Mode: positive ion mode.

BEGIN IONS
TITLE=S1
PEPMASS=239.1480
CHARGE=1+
43.054 66 C3H7+
45.034 999 C2H5O+
70.064 31
70.074 11
83.086 44 C6H11+
87.046 68
89.060 229 C4H9O2+
111.079 54
133.086 103 C6H13O3+
133.958 11
151.110 26
181.083 66
210.098 22
225.065 11
END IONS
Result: [M+H]+ of C10H22O6; probably pentaethylene glycol, OCCOCCOCCOCCOCCO or a near isomer. Likely class: Organooxygen compounds. Eluted at 6257 s.
Candidates for C10H22O6 [M+H]+, with the chance of each: 0.32 pentaethylene glycol, OCCOCCOCCOCCOCCO; 0.68 not listed

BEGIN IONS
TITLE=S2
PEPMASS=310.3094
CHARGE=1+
55.054 268 C4H7+
57.035 212
57.070 338 C4H9+
67.054 200 C5H7+
69.069 701 C5H9+
71.085 438 C5H11+
81.070 488 C6H9+
83.086 999 C6H11+
85.102 196 C6H13+
86.060 586 C4H8NO+
95.083 272
97.102 719
109.100 249 C8H13+
111.079 185 C7H11O+
114.093 183
121.101 451 C9H13+
125.096 209 C8H13O+
135.116 138 C10H15+
149.132 142 C11H17+
184.171 180 C11H22NO+
198.182 153
219.209 155
END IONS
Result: A weak lead: FA 20:1 amide, C20H39NO, [M+H]+. Eluted at 6265 s.

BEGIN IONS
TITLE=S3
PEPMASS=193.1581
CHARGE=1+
43.019 613 C2H3O+
67.055 286 C5H7+
81.069 580 C6H9+
82.069 262
83.082 240
95.086 450 C7H11+ (loss of C6H10O)
107.083 202
119.085 781 C9H11+ (loss of C4H10O)
119.118 52
123.043 169
135.078 999
135.125 59
175.151 306
193.156 227
END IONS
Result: Composition C13H21O+; not identified further. Eluted at 6272 s.
Candidates for C13H20O [M+H]+, with the chance of each: 0.11 1,7,7-trimethyl-3-propylidenebicyclo[2.2.1]heptan-2-one, CCC=C1C(=O)C2(C)CCC1C2(C)C; 0.08 Isospirene, CC1=CCC(C)C(C)C12C=CC(C)O2; 0.05 Vitispirane, C=C1C=CCC(C)(C)C12CCC(C)O2; 0.76 not listed

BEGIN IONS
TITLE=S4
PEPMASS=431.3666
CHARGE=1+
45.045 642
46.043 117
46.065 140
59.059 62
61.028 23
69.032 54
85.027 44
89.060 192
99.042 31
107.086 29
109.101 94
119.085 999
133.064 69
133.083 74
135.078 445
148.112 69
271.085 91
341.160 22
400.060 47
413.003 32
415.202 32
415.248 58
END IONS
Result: Small ions: 148.112 C10H14N+, 119.085 C9H11+, 109.101 C8H13+, 89.060 C4H9O2+, 46.065 C2H8N+. Possible markers: 89.060 (polyethylene glycol unit). No confident formula. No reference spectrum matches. Eluted at 6302 s.

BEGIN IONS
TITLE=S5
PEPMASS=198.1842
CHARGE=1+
45.034 87 C2H5O+
55.017 40
55.055 999 C4H7+
57.069 45 C4H9+
69.070 232 C5H9+
72.081 168 C4H10N+
72.107 13
77.037 127 C6H5+
81.069 215 C6H9+
97.065 116 C6H9O+
97.100 129 C7H13+
105.036 201
107.087 68
111.081 61 C7H11O+ (loss of C5H13N)
125.092 146
138.121 69
163.112 161
171.116 236
END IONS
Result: Ion C12H24NO+, likely [M+H]+ of C12H23NO; structure open. Eluted at 6334 s.
Candidates for C12H23NO [M+H]+, with the chance of each: 0.21 Azacyclotridecan-2-one, O=C1CCCCCCCCCCCN1; 0.79 not listed

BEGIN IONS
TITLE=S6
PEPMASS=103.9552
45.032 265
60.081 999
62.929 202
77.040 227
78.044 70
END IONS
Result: No confident formula. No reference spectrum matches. Eluted at 6349 s.

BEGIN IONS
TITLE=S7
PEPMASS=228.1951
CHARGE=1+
44.013 248 CH2NO+
55.054 680 C4H7+
57.071 351 C4H9+
67.054 519 C5H7+
69.069 319 C5H9+
79.058 122
81.070 851 C6H9+
83.086 998 C6H11+
85.065 112 C5H9O+
95.086 999 C7H11+
97.101 278 C7H13+
109.038 103
109.102 617 C8H13+
119.085 174 C9H11+
123.117 370 C9H15+
124.081 109
133.099 189
137.097 94
149.131 195 C11H17+ (loss of C2H9NO2)
160.083 228
188.089 100
212.062 96
END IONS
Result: Ion C13H26NO2+, likely [M+H]+ of C13H25NO2; structure open. Eluted at 6385 s.

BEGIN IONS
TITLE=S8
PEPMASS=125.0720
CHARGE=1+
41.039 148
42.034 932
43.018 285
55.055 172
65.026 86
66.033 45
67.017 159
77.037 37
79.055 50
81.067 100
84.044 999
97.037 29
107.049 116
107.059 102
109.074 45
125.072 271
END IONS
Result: Small ions: 84.044 C4H6NO+, 55.055 C4H7+, 43.018 C2H3O+, 42.034 C2H4N+, 41.039 C3H5+. Possible markers: 84.044 (glutamate or glutamine fragment). No confident formula. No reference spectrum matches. Eluted at 6386 s.

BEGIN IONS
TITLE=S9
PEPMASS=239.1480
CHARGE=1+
43.018 38
45.034 999 C2H5O+
55.055 34
67.055 45 C5H7+
69.069 29
73.038 13
73.064 22
82.066 39
83.050 21
83.083 43
87.044 12
89.060 275 C4H9O2+
133.085 105 C6H13O3+
135.082 26
211.006 17
221.196 23
END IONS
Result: [M+H]+ of C10H22O6; probably pentaethylene glycol, OCCOCCOCCOCCOCCO or a near isomer. Likely class: Organooxygen compounds. Eluted at 6391 s.
Candidates for C10H22O6 [M+H]+, with the chance of each: 0.32 pentaethylene glycol, OCCOCCOCCOCCOCCO; 0.68 not listed

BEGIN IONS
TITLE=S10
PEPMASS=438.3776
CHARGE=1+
43.019 95 C2H3O+
45.033 380 C2H5O+
45.045 260
83.082 51
89.058 431
100.110 127
113.057 59
133.086 999
141.089 144
151.109 48
177.112 207
179.103 97
202.109 102
210.185 136 C13H24NO+
214.250 57
239.147 909 C10H23O6+
240.142 101 C9H22NO6+
240.161 66
291.180 153
293.027 187
386.310 47
403.312 59
END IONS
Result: Tentatively 2-[2-[2-[2-(2-tridecoxyethoxy)ethoxy]ethoxy]ethoxy]ethanol, CCCCCCCCCCCCCOCCOCCOCCOCCOCCO or a related isomer (C23H48O6, [M+NH4]+). Likely class: Organooxygen compounds. Eluted at 6395 s.
Candidates for C23H48O6 [M+NH4]+, with the chance of each: 0.18 2-[2-[2-[2-(2-tridecoxyethoxy)ethoxy]ethoxy]ethoxy]ethanol, CCCCCCCCCCCCCOCCOCCOCCOCCOCCO; 0.05 CCCCCCCCCCCC(C)OCCOCCOCCOCCOCCO (in silico); 0.77 not listed

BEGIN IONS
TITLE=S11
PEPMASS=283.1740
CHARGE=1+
45.034 772 C2H5O+
73.040 41
89.060 999 C4H9O2+
89.096 12
90.064 68
110.087 11
111.116 102 C8H15+
113.071 79
113.094 55
123.077 48
123.112 15
131.087 59
133.086 33
137.093 66
145.094 26
173.100 41
177.086 123
207.096 35
END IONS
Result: Tentatively Hexaethylene glycol, OCCOCCOCCOCCOCCOCCO (C12H26O7, [M+H]+). Another ion of the same compound would help confirm this. Eluted at 6412 s.

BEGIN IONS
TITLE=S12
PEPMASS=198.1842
41.039 111 C3H5+
43.055 999 C3H7+
44.014 340 CH2NO+
55.020 218
55.054 888 C4H7+
55.077 52
57.069 802 C4H9+
69.070 80 C5H9+
79.054 65 C6H7+
81.069 22
81.098 25
83.085 96 C6H11+
91.053 435 C7H7+
93.070 362 C7H9+
93.102 11
97.065 75 C6H9O+
100.075 171 C5H10NO+ (loss of C7H14)
107.083 39
152.142 321
163.146 142
171.088 54
198.183 70 precursor
END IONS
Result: Tentatively Azacyclotridecan-2-one, O=C1CCCCCCCCCCCN1 or a related isomer (C12H23NO, [M+H]+). Eluted at 6449 s.

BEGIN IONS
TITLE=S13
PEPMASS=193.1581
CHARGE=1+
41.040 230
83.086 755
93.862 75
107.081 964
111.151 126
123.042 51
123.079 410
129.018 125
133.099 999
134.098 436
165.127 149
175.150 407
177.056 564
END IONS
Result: Ion formula probably C13H21O+. Some main peaks are unassigned, so the spectrum may be mixed. Eluted at 6450 s.

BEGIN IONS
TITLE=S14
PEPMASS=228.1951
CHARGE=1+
43.019 90 C2H3O+
43.055 146 C3H7+
55.054 548 C4H7+
57.069 79 C4H9+
67.054 510 C5H7+
69.070 241 C5H9+
73.064 102 C4H9O+
81.069 155 C6H9+
82.073 67
83.086 163 C6H11+
95.085 999 C7H11+
99.081 135 C6H11O+
100.075 117 C5H10NO+
105.065 68
107.086 140 C8H11+
109.065 105 C7H9O+
109.102 539 C8H13+
111.117 77 C8H15+
119.084 210
135.114 105
147.114 115
175.148 68 C13H19+ (loss of 2 H2O + NH3)
END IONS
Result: Ion C13H26NO2+, likely [M+H]+ of C13H25NO2; structure open. Eluted at 6484 s.

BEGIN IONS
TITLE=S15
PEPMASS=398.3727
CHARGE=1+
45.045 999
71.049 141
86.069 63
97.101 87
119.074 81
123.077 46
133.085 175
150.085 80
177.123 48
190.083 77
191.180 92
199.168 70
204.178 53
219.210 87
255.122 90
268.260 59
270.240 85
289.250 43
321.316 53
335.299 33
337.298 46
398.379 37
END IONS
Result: Small ions: 97.101 C7H13+. Ranked ion formulas (unconfirmed): C23H48N3O2+ (55% of fragment height). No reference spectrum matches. Eluted at 6490 s.

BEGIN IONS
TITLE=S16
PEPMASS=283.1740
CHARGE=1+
45.034 999 C2H5O+
70.902 12
89.059 943 C4H9O2+
89.094 28
90.063 11
109.097 12
133.087 107
134.085 54
137.098 26
157.135 42
160.082 58
177.089 51
239.148 36
265.174 18
265.989 42
266.115 48
END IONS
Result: Tentatively Hexaethylene glycol, OCCOCCOCCOCCOCCOCCO (C12H26O7, [M+H]+). Another ion of the same compound would help confirm this. Eluted at 6510 s.

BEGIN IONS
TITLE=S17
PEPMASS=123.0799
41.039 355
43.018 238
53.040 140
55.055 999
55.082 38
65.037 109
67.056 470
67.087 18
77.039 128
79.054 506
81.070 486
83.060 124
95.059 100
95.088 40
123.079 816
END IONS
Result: Losses from the precursor: C2H2O to 81.070, C2H6O to 77.039. Ranked ion formulas (unconfirmed): C8H11O+ (60% of fragment height). Under C8H11O+: fragments: 81.070 C6H9+, 79.054 C6H7+, 77.039 C6H5+, 55.055 C4H7+, 43.018 C2H3O+, 41.039 C3H5+. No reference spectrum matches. Eluted at 6512 s.

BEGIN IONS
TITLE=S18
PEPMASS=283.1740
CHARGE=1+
42.034 49
45.034 999 C2H5O+
45.066 14
73.067 11
83.085 45 C6H11+
84.090 41
89.060 603 C4H9O2+
89.099 15
89.112 20
119.085 25
133.084 50
135.111 38
159.114 37
160.089 11
177.087 148
177.114 45
253.098 29
265.170 19
266.115 18
END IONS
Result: Ion formula probably C12H27O7+. Another ion of the same compound would help confirm this. Eluted at 6543 s.

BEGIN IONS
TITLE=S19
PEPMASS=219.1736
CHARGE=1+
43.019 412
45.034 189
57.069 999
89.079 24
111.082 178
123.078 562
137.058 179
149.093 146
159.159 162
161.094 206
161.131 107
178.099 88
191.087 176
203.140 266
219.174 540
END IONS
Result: Ion C15H23O+, likely [M+H]+ of C15H22O; structure open. Eluted at 6548 s.

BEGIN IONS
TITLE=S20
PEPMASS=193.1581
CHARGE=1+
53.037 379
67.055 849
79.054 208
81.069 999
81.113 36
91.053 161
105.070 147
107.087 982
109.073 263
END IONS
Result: Composition C13H21O+; not identified further. Eluted at 6548 s.

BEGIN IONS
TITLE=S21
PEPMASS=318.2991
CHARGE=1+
56.050 108 C3H6N+
58.065 215 C3H8N+
71.083 33
74.060 134 C3H8NO+
85.102 260
88.073 130
95.086 121 C7H11+
99.044 127 C5H7O2+
121.102 83 C9H13+
159.116 68
169.083 138
185.134 49
187.145 48
230.059 24
270.277 890 C17H36NO+ (loss of CH4O2)
274.270 44
282.236 166
282.257 131
300.250 59
300.280 52
301.283 34
318.300 999 precursor
END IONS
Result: Ion formula probably C18H40NO3+. Eluted at 6549 s.

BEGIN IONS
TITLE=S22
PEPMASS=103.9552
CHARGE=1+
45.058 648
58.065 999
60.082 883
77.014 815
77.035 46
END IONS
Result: No confident formula. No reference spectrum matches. Eluted at 6562 s.

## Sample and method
Species: Homo sapiens
Acquired on: 6545 Q-TOF LC/MS
Study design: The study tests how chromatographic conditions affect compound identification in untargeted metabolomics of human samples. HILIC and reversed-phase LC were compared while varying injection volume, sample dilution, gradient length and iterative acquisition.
Sample: dose: 5 uL injection
Title: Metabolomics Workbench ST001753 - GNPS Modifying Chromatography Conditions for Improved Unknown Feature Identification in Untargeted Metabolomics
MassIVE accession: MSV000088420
